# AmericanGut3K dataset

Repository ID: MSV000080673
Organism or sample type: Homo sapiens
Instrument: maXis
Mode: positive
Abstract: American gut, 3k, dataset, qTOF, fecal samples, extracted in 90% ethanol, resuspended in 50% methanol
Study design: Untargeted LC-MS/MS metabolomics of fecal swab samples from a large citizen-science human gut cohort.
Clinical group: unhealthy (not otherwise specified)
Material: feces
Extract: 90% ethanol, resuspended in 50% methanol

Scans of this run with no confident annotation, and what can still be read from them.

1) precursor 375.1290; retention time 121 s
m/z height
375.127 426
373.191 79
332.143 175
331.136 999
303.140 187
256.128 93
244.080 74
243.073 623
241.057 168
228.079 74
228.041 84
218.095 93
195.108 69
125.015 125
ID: Ion formula probably C15H20N4NaO6+. Another ion of the same compound would help confirm this.
Fragment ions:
- 244.080 C10H14NO6+
- 303.140 C13H20N4NaO3+ (C2O3 lost)
- 331.136 C14H20N4NaO4+ (CO2 lost)
- 375.127 precursor

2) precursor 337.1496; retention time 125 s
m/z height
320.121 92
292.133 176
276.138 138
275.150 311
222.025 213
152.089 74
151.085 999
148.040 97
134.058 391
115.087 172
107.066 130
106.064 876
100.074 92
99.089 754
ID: Ion formula probably C15H21N4O5+.
Fragment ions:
- 100.074 C5H10NO+
- 106.064 C7H8N+
- 115.087 C5H11N2O+
- 151.085 C8H11N2O+
- 222.025 C9H6N2O5+•
- 275.150 C14H19N4O2+ (CH2O3 lost)
- 320.121 C15H18N3O5+ (NH3 lost)

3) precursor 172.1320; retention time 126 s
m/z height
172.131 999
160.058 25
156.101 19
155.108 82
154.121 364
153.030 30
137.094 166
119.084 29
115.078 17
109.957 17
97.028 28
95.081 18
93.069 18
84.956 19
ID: Likely formula C9H17NO2 ([M+H]+, ion C9H18NO2+). A better scan would help confirm this.
Possible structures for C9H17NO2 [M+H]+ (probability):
- gabapentin, NCC1(CC(=O)O)CCCCC1: 0.24
- other: 0.76
Fragment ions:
- 93.069 C7H9+ (C2H9NO2 lost)
- 119.084 C9H11+ (2 H2O + NH3 lost)
- 154.121 C9H16NO+ (H2O lost)
- 156.101 C8H14NO2+ (CH4 lost)
- 172.131 precursor

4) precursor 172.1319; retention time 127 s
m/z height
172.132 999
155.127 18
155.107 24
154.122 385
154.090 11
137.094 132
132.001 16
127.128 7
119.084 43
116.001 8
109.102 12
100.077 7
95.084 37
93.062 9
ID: Likely formula C9H17NO2 ([M+H]+, ion C9H18NO2+). A better scan would help confirm this.
Possible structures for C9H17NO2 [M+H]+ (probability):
- gabapentin, NCC1(CC(=O)O)CCCCC1: 0.24
- other: 0.76
Fragment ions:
- 95.084 C7H11+ (C2H7NO2 lost)
- 119.084 C9H11+ (2 H2O + NH3 lost)
- 154.122 C9H16NO+ (H2O lost)
- 155.107 C9H15O2+ (NH3 lost)
- 172.132 precursor

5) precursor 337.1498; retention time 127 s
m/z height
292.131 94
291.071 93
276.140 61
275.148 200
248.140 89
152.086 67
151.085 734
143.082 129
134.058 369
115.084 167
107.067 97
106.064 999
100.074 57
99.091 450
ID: Ion formula probably C15H21N4O5+.
Fragment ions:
- 99.091 C5H11N2+
- 106.064 C7H8N+
- 134.058 C8H8NO+
- 151.085 C8H11N2O+
- 275.148 C14H19N4O2+ (CH2O3 lost)

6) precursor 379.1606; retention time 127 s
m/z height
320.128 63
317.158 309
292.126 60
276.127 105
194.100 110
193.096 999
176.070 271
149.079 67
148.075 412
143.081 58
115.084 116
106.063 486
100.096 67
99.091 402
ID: Ion formula probably C17H23N4O6+.
Fragment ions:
- 99.091 C5H11N2+
- 106.063 C7H8N+
- 143.081 C6H11N2O2+
- 148.075 C9H10NO+
- 176.070 C10H10NO2+
- 193.096 C10H13N2O2+
- 292.126 C14H18N3O4+ (C3H5NO2 lost)
- 317.158 C16H21N4O3+ (CH2O3 lost)

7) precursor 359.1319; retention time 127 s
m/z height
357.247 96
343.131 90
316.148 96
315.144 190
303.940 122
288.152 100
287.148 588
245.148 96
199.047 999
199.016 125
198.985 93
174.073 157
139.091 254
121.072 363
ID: Tentatively NCC(=O)NC(Cc1ccccc1)C(=O)NCC(=O)NCC(=O)O or a related isomer (C15H20N4O5, [M+Na]+). Another ion of the same compound would help confirm this.
Fragment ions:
- 174.073 C5H13NNaO4+
- 199.047 C9H8N2NaO2+

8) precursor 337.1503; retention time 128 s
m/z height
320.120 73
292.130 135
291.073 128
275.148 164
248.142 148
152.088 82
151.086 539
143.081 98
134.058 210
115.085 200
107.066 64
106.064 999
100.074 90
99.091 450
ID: Ion formula probably C15H21N4O5+.
Fragment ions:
- 99.091 C5H11N2+
- 100.074 C5H10NO+
- 106.064 C7H8N+
- 115.085 C5H11N2O+
- 143.081 C6H11N2O2+
- 151.086 C8H11N2O+
- 275.148 C14H19N4O2+ (CH2O3 lost)
- 320.120 C15H18N3O5+ (NH3 lost)

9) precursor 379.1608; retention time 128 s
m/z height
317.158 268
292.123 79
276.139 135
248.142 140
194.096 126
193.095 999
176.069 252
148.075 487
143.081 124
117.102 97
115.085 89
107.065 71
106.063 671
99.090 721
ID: Ion formula probably C17H23N4O6+.
Fragment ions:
- 99.090 C5H11N2+
- 106.063 C7H8N+
- 115.085 C5H11N2O+
- 117.102 C5H13N2O+
- 143.081 C6H11N2O2+
- 148.075 C9H10NO+
- 176.069 C10H10NO2+
- 193.095 C10H13N2O2+
- 317.158 C16H21N4O3+ (CH2O3 lost)

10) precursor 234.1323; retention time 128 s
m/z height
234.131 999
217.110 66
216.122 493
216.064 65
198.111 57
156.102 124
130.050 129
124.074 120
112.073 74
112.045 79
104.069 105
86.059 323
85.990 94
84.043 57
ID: [M+H]+ of C10H19NO5, probably Hopantenic acid, CC(C)(CO)C(O)C(=O)NCCCC(=O)O. Class: Carboxylic acids and derivatives.
Possible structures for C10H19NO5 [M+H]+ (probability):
- Hopantenic acid, CC(C)(CO)C(O)C(=O)NCCCC(=O)O: 0.87
- CC(CNC(=O)C(O)C(C)(C)CO)C(=O)O: 0.03
- other: 0.10
Fragment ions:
- 84.043 C4H6NO+
- 86.059 C4H8NO+
- 104.069 C4H10NO2+ from *NCCCC(=O)O
- 124.074 C7H10NO+
- 130.050 C5H8NO3+ from *C(=O)NCCCC(=O)O
- 198.111 C10H16NO3+ (2 H2O lost)
- 216.122 C10H18NO4+ (H2O lost)
- 234.131 precursor

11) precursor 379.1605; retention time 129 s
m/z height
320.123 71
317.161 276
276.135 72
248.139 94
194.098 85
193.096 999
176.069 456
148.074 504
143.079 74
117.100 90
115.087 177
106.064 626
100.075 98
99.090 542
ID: Ion formula probably C17H23N4O6+.
Fragment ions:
- 99.090 C5H11N2+
- 100.075 C5H10NO+
- 106.064 C7H8N+
- 115.087 C5H11N2O+
- 117.100 C5H13N2O+
- 148.074 C9H10NO+
- 176.069 C10H10NO2+
- 193.096 C10H13N2O2+

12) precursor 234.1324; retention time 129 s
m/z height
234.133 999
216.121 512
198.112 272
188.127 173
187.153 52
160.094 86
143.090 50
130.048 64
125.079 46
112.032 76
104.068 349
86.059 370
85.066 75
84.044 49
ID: Tentatively Hopantenic acid, CC(C)(CO)C(O)C(=O)NCCCC(=O)O or a related isomer (C10H19NO5, [M+H]+).
Possible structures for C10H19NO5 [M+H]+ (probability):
- Hopantenic acid, CC(C)(CO)C(O)C(=O)NCCCC(=O)O: 0.34
- CC(CNC(=O)C(O)C(C)(C)CO)C(=O)O: 0.29
- CC(CC(=O)O)NC(=O)C(O)C(C)(C)CO: 0.03
- other: 0.34
Fragment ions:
- 84.044 C4H6NO+
- 86.059 C4H8NO+
- 130.048 C5H8NO3+
- 160.094 C7H14NO3+ (C3H6O2 lost)
- 188.127 C9H18NO3+ (CH2O2 lost)
- 198.112 C10H16NO3+ (2 H2O lost)
- 216.121 C10H18NO4+ (H2O lost)
- 234.133 precursor

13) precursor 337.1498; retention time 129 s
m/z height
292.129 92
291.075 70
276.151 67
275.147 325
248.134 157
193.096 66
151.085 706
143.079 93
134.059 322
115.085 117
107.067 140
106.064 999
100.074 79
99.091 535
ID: Ion formula probably C15H21N4O5+.
Fragment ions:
- 99.091 C5H11N2+
- 100.074 C5H10NO+
- 106.064 C7H8N+
- 115.085 C5H11N2O+
- 134.059 C8H8NO+
- 143.079 C6H11N2O2+
- 151.085 C8H11N2O+
- 193.096 C10H13N2O2+
- 275.147 C14H19N4O2+ (CH2O3 lost)
- 292.129 C14H18N3O4+ (CH3NO lost)

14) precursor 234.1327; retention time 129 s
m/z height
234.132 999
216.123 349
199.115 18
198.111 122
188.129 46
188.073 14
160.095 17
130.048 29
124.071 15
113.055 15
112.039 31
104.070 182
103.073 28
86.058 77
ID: Tentatively Hopantenic acid, CC(C)(CO)C(O)C(=O)NCCCC(=O)O or a related isomer (C10H19NO5, [M+H]+).
Possible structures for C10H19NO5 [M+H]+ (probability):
- Hopantenic acid, CC(C)(CO)C(O)C(=O)NCCCC(=O)O: 0.34
- CC(CNC(=O)C(O)C(C)(C)CO)C(=O)O: 0.29
- CC(CC(=O)O)NC(=O)C(O)C(C)(C)CO: 0.03
- other: 0.34
Fragment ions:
- 86.058 C4H8NO+
- 104.070 C4H10NO2+
- 112.039 C5H6NO2+
- 130.048 C5H8NO3+
- 160.095 C7H14NO3+ (C3H6O2 lost)
- 198.111 C10H16NO3+ (2 H2O lost)
- 216.123 C10H18NO4+ (H2O lost)
- 234.132 precursor

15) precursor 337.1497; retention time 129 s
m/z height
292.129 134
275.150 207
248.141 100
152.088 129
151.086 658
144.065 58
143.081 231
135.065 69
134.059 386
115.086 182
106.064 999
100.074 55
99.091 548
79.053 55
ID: Ion formula probably C15H21N4O5+.
Fragment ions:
- 79.053 C6H7+
- 99.091 C5H11N2+
- 106.064 C7H8N+
- 115.086 C5H11N2O+
- 134.059 C8H8NO+
- 143.081 C6H11N2O2+
- 144.065 C6H10NO3+
- 151.086 C8H11N2O+
- 275.150 C14H19N4O2+ (CH2O3 lost)
